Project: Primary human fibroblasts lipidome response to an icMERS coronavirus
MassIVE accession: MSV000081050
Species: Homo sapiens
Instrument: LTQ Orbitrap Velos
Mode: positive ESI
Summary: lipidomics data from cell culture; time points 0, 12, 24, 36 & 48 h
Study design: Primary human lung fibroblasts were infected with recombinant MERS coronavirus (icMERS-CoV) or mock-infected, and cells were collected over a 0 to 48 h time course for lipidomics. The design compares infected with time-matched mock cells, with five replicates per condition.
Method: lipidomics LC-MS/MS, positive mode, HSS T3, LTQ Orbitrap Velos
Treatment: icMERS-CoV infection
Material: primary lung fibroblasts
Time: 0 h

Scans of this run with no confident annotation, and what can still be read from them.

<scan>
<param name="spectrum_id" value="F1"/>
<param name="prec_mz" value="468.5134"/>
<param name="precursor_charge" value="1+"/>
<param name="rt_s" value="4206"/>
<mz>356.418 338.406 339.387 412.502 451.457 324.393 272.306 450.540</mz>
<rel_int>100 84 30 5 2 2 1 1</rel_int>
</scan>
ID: Composition C31H66NO+; not identified further. A better scan would help confirm this. Some main peaks are unassigned, so the spectrum may be mixed.

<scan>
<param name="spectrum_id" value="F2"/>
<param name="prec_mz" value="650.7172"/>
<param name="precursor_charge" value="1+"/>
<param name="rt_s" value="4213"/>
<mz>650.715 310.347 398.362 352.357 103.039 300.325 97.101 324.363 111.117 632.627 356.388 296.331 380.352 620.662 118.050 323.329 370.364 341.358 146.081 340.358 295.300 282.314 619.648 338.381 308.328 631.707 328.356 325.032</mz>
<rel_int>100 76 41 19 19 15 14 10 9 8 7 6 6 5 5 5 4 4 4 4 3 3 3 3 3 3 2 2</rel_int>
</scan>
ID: Reads as inorganic or metal-containing ion. A better scan would help confirm this. Estimated probability 0.78.

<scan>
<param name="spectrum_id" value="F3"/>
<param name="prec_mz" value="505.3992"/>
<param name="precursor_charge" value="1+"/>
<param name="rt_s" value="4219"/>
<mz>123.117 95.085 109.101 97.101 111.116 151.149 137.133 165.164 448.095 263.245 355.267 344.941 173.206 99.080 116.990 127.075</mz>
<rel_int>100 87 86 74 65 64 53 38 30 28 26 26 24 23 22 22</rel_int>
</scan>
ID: Fragments with one fitting formula: 165.164 C12H21+, 137.133 C10H17+, 123.117 C9H15+, 111.116 C8H15+, 109.101 C8H13+, 97.101 C7H13+, 95.085 C7H11+. Candidate ion formulas, none certain: C30H53N2O4+ (score 0.48, explains 59%). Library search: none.

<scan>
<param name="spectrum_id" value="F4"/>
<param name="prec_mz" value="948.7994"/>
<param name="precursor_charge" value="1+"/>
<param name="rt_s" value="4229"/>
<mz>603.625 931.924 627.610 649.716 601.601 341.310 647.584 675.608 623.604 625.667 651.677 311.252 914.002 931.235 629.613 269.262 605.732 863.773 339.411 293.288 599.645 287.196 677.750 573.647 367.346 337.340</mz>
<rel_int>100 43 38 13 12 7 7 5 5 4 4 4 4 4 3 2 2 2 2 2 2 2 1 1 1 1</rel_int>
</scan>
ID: Tentative composition C61H106NO6+.

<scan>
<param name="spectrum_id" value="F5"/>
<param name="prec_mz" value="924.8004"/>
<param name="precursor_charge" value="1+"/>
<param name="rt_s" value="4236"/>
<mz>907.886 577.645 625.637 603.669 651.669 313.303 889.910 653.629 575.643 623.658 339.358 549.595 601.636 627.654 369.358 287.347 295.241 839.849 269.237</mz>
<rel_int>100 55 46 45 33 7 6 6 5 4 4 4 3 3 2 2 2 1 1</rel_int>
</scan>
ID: Tentative composition C59H106NO6+.

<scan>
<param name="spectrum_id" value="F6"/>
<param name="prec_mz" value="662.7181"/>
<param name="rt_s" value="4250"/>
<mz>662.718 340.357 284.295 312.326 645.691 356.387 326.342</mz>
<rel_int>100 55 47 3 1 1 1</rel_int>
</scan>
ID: Tentative composition C45H92NO+. Estimated probability 0.67.
Annotated peaks: 662.718: C45H92NO+ precursor; 340.357: C22H46NO+; 312.326: C20H42NO+; 284.295: C18H38NO+
Possible structures for C45H91NO [M+H]+ (probability): 17% CCCCCCCCCCCCCCCCCCCCCCCNC(=O)CCCCCCCCCCCCCCCCCCCCC (in silico); 83% something else

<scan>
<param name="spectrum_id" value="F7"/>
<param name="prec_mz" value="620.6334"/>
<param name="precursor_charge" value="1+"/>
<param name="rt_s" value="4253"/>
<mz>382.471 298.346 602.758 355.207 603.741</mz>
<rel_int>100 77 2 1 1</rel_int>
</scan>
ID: Composition C41H82NO2+; not identified further. A better scan would help confirm this.

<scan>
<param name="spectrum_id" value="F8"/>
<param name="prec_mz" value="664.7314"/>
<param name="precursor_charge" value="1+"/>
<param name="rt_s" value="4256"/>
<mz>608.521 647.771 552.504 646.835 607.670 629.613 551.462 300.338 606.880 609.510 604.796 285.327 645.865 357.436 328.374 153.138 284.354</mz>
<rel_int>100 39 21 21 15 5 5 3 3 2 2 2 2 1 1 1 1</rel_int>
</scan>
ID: Reads as inorganic or metal-containing ion. Estimated probability 0.65.
